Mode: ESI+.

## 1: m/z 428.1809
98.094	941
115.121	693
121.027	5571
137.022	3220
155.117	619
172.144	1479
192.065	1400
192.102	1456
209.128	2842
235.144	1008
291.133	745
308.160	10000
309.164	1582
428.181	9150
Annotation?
C22H26N3O6+; most likely C22H25N3O6 as [M+H]+. No structure assigned. Observed at 454 s.
Assigned peaks: m/z 428.181 C22H26N3O6+ precursor; m/z 192.102 C11H14NO2+; m/z 192.065 C10H10NO3+; m/z 155.117 C8H15N2O+; m/z 137.022 C7H5O3+; m/z 121.027 C7H5O2+; m/z 115.121 C6H15N2+; m/z 98.094 C6H12N+
Possible structures for C22H25N3O6 [M+H]+ (probability): CC1OC(c2cccc(O)c2O)=NC1C(=O)NCCCCNC(=O)c1ccccc1O (in silico), p=0.20; none of these, p=0.80

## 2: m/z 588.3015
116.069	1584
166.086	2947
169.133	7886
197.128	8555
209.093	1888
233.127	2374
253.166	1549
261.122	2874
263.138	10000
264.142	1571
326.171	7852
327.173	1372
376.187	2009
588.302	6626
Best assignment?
[M+H]+ of C29H41N5O8; probably CC(C)C(NC(=O)C1CCCN1)C(=O)NC(CCC(=O)O)C(=O)N1CCCC1C(=O)NC(Cc1ccccc1)C(=O)O or a near isomer. Observed at 287 s.
Assigned peaks: m/z 588.302 C29H42N5O8+ precursor; m/z 233.127 C13H17N2O2+; m/z 209.093 C15H13O+; m/z 197.128 C10H17N2O2+; m/z 169.133 C9H17N2O+; m/z 166.086 C9H12NO2+; m/z 116.069 C5H10NO2+
Possible structures for C29H41N5O8 [M+H]+ (probability): CC(C)C(NC(=O)C1CCCN1)C(=O)NC(CCC(=O)O)C(=O)N1CCCC1C(=O)NC(Cc1ccccc1)C(=O)O, p=0.76; none of these, p=0.24

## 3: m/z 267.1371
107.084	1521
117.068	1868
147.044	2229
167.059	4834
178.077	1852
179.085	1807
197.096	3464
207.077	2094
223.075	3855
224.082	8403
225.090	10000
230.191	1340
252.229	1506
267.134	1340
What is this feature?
Ion formula probably C18H19O2+. Observed at 396 s.
Assigned peaks: m/z 267.134 C18H19O2+ precursor; m/z 225.090 C15H13O2+; m/z 223.075 C15H11O2+; m/z 207.077 C15H11O+; m/z 197.096 C14H13O+; m/z 179.085 C14H11+; m/z 147.044 C9H7O2+; m/z 117.068 C9H9+; m/z 107.084 C8H11+

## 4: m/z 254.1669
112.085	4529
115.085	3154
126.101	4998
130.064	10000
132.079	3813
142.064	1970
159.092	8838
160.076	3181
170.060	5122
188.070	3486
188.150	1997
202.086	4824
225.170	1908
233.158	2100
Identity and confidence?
No formula scored well. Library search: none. Observed at 282 s.

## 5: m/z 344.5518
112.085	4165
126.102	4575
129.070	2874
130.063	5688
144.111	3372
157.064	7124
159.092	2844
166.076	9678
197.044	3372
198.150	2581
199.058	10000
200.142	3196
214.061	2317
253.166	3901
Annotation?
No formula scored well. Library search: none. Observed at 430 s.

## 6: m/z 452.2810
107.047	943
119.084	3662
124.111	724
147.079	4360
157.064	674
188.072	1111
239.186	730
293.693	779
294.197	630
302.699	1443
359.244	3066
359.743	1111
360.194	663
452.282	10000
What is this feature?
No formula scored well. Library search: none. Observed at 423 s.

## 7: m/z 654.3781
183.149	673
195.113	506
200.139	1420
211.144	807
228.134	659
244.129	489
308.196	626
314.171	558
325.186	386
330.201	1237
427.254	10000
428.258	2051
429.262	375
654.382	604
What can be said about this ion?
Tentatively CCC(C)C(NC(=O)C(N)CC(N)=O)C(=O)N1CCCC1C(=O)N1CCCC1C(=O)NC(CC(C)C)C(=O)NC(C(=O)O)C(C)O or a related isomer (C30H51N7O9, [M+H]+). Observed at 282 s.
Assigned peaks: m/z 654.382 C30H52N7O9+ precursor; m/z 183.149 C10H19N2O+
Possible structures for C30H51N7O9 [M+H]+ (probability): CCC(C)C(NC(=O)C(N)CC(N)=O)C(=O)N1CCCC1C(=O)N1CCCC1C(=O)NC(CC(C)C)C(=O)NC(C(=O)O)C(C)O, p=0.37; CC(C)CC(NC(=O)C1CCCN1C(=O)C1CCCN1C(=O)C(CC(C)C)NC(=O)C(N)CC(N)=O)C(=O)NC(C(=O)O)C(C)O, p=0.06; none of these, p=0.57

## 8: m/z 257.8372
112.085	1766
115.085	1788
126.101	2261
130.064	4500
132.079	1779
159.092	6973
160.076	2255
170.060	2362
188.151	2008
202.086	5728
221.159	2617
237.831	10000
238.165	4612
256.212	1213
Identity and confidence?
Losses from the precursor: HF to 237.831. No formula scored well. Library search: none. Observed at 293 s.

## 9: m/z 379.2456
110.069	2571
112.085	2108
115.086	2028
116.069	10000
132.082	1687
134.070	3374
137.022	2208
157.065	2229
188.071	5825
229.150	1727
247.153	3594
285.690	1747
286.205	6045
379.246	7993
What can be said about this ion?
By mass alone: 116.069 C5H10NO2+, 115.086 C5H11N2O+. No formula scored well. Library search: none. Observed at 385 s.

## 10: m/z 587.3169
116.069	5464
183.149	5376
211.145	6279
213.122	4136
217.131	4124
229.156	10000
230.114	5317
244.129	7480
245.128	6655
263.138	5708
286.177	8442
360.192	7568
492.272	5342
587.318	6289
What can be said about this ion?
C29H43N6O7+; most likely C29H42N6O7 as [M+H]+. No structure assigned. A better scan would help confirm this. Observed at 317 s.
Assigned peaks: m/z 587.318 C29H43N6O7+ precursor; m/z 492.272 C24H38N5O6+; m/z 286.177 C18H24NO2+; m/z 229.156 C16H21O+; m/z 217.131 C13H17N2O+; m/z 213.122 C10H17N2O3+; m/z 211.145 C16H19+; m/z 183.149 C10H19N2O+; m/z 116.069 C5H10NO2+
Possible structures for C29H42N6O7 [M+H]+ (probability): CC(C)CC(NC(=O)C1CCCN1C(=O)C(Cc1ccccc1)NC(=O)C1CCCN1C(=O)CN)C(=O)NCC(=O)O (in silico), p=0.10; CCC(C)C(NC(=O)C1CCCN1C(=O)C(Cc1ccccc1)NC(=O)C1CCCN1C(=O)CN)C(=O)NCC(=O)O (in silico), p=0.05; none of these, p=0.85

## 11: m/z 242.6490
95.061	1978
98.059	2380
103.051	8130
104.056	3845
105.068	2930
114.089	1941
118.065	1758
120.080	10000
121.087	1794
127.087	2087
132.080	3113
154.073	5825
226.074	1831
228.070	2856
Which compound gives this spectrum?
No formula scored well. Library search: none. Observed at 331 s.

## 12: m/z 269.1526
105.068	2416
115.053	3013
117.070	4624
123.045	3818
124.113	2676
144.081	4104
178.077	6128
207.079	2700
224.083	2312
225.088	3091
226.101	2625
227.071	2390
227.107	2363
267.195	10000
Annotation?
Losses from the precursor: C3H6 to 227.107. By mass alone: 124.113 C8H14N+. No formula scored well. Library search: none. Observed at 393 s.

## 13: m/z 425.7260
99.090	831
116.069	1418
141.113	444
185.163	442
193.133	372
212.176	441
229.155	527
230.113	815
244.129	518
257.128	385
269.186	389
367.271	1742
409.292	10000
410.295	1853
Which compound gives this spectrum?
By mass alone: 116.069 C5H10NO2+, 99.090 C5H11N2+. No formula scored well. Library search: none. Observed at 317 s.

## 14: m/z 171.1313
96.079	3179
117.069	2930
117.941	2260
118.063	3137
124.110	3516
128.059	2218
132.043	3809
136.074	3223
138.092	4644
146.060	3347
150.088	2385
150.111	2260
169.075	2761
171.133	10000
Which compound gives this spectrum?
No formula scored well. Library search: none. Observed at 334 s.

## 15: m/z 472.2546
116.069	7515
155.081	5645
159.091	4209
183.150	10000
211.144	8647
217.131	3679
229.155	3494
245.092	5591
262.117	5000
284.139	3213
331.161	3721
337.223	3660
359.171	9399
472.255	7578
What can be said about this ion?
By mass alone: 116.069 C5H10NO2+. No formula scored well. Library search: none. Observed at 300 s.

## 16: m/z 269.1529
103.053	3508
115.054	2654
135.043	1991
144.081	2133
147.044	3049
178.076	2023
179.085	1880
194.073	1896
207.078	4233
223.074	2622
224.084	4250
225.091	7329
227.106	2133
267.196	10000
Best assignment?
Losses from the precursor: C3H6 to 227.106. No formula scored well. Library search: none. Observed at 421 s.

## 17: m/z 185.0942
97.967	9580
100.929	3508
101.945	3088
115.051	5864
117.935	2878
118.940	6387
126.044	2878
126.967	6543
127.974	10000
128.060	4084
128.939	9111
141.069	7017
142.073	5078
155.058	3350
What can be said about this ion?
Ion formula probably C13H13O+. A better scan would help confirm this. Much of the strong signal is not assigned to this ion. Observed at 446 s.

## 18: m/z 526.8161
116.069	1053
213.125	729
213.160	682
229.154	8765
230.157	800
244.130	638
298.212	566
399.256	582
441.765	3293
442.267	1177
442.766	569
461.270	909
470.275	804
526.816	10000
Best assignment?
By mass alone: 116.069 C5H10NO2+. No formula scored well. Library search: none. Observed at 345 s.

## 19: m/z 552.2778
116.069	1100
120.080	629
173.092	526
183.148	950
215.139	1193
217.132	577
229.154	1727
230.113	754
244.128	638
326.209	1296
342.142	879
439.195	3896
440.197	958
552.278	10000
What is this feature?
C27H39N5NaO6+; most likely C27H39N5O6 as [M+Na]+. No structure assigned. A better scan would help confirm this. Observed at 330 s.
Assigned peaks: m/z 552.278 C27H39N5NaO6+ precursor; m/z 217.132 C13H17N2O+; m/z 183.148 C10H19N2O+; m/z 120.080 C8H10N+; m/z 116.069 C5H10NO2+
Possible structures for C27H39N5O6 [M+Na]+ (probability): CCC(C)C(NC(=O)C1CCCN1C(=O)C(Cc1ccccc1)NC(=O)C1CCCN1C(=O)CN)C(=O)O, p=0.09; CC(C)CC(NC(=O)C1CCCN1C(=O)C(Cc1ccccc1)NC(=O)C1CCCN1C(=O)CN)C(=O)O, p=0.04; none of these, p=0.87

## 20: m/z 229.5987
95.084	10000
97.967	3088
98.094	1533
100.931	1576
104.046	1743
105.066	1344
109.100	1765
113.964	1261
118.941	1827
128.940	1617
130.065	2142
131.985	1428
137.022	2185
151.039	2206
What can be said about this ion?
No formula scored well. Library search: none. Observed at 436 s.

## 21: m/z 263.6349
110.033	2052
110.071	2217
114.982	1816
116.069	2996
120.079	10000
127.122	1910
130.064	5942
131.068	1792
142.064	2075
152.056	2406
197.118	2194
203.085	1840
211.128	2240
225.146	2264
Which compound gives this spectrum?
No formula scored well. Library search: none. Observed at 205 s.

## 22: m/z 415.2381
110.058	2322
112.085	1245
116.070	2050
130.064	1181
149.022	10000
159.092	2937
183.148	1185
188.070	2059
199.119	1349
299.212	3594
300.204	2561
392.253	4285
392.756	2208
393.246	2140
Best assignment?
By mass alone: 116.070 C5H10NO2+. No formula scored well. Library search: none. Observed at 356 s.

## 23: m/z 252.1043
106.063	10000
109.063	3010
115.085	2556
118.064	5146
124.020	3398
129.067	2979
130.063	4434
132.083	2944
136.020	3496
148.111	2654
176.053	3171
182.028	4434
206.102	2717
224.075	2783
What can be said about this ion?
By mass alone: 115.085 C5H11N2O+. No formula scored well. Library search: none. Observed at 421 s.

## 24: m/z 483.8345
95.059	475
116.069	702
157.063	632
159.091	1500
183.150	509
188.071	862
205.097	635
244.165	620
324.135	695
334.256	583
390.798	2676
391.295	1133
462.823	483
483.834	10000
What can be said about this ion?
By mass alone: 116.069 C5H10NO2+. No formula scored well. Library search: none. Observed at 416 s.

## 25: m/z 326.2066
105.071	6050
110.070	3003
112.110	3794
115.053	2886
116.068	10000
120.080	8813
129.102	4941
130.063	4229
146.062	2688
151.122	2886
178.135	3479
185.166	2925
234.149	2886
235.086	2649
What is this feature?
Ion formula probably C16H28N3O4+. This spectrum alone may not be enough to confirm it. Observed at 352 s.
Assigned peaks: m/z 151.122 C9H15N2+; m/z 130.063 C9H8N+; m/z 129.102 C6H13N2O+; m/z 120.080 C8H10N+; m/z 116.068 C5H10NO2+; m/z 115.053 C9H7+; m/z 112.110 C7H14N+; m/z 110.070 C5H8N3+; m/z 105.071 C8H9+

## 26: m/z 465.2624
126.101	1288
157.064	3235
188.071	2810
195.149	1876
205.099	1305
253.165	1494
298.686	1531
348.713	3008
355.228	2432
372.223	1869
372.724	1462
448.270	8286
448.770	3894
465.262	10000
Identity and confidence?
No formula scored well. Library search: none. Observed at 435 s.

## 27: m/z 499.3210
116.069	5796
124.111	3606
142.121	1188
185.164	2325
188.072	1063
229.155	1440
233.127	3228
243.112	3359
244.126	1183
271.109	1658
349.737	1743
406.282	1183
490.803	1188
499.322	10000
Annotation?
By mass alone: 116.069 C5H10NO2+. No formula scored well. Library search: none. Observed at 422 s.

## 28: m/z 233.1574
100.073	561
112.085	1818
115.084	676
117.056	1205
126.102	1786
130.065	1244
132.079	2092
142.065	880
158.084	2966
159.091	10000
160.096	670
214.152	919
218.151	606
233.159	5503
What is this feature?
By mass alone: 115.084 C5H11N2O+. No formula scored well. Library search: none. Observed at 259 s.

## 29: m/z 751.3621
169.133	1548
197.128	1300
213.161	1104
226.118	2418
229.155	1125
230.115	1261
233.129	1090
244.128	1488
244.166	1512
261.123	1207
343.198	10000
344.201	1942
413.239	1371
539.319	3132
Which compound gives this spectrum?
Tentatively CC(C)C(NC(=O)C1CCCN1C(=O)C(N)Cc1ccc(O)cc1)C(=O)NC(CCC(=O)O)C(=O)N1CCCC1C(=O)NC(Cc1ccccc1)C(=O)O or a related isomer (C38H50N6O10, [M+H]+). A better scan would help confirm this. Observed at 318 s.
Assigned peaks: m/z 244.166 C16H22NO+; m/z 230.115 C14H16NO2+; m/z 229.155 C16H21O+; m/z 226.118 C10H16N3O3+; m/z 213.161 C16H21+; m/z 197.128 C10H17N2O2+; m/z 169.133 C9H17N2O+
Possible structures for C38H50N6O10 [M+H]+ (probability): CC(C)C(NC(=O)C1CCCN1C(=O)C(N)Cc1ccc(O)cc1)C(=O)NC(CCC(=O)O)C(=O)N1CCCC1C(=O)NC(Cc1ccccc1)C(=O)O, p=0.54; none of these, p=0.46

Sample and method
Species: Photorhabdus
Mass spectrometer: impact
Study design: UPLC-HRMS screen of 30 entomopathogenic bacterial strains of the genera Xenorhabdus and Photorhabdus. Culture extracts of each strain were measured alongside blanks and medium controls to compare their metabolite profiles.
Preparation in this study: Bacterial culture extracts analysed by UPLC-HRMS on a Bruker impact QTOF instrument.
Data set: Xenorhabdus Photorhabdus GoetheUni
MassIVE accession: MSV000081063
